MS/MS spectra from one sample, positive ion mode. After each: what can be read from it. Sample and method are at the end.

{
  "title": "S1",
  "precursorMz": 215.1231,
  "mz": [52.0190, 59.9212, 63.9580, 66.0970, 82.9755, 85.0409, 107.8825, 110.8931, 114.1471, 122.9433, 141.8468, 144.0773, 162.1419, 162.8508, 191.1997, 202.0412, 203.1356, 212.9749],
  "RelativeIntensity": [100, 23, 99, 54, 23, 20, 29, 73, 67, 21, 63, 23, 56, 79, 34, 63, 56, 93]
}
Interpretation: Unassigned. It comes off at 6.9 min. Collision energy 15.

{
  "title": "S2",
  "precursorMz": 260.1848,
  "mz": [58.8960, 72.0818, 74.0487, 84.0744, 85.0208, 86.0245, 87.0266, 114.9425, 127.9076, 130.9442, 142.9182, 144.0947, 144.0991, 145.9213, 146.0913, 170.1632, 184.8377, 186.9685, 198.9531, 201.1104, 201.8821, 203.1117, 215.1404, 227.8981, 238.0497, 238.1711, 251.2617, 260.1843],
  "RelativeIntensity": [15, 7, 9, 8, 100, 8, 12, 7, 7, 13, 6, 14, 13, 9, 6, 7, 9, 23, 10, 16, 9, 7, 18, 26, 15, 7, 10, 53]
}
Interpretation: Neutral losses: C3H9N to 201.1104. It comes off at 7.6 min. Collision energy 15.

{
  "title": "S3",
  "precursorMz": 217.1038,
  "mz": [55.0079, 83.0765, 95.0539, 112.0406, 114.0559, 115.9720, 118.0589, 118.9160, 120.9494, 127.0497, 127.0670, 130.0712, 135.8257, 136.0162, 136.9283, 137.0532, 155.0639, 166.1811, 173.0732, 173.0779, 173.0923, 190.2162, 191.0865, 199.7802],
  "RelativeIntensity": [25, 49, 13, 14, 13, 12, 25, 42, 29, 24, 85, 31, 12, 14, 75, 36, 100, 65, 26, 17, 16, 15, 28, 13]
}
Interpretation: Unknown. It comes off at 7.8 min. Collision energy 15.

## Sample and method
MS platform: Waters SYNAPT G2-S
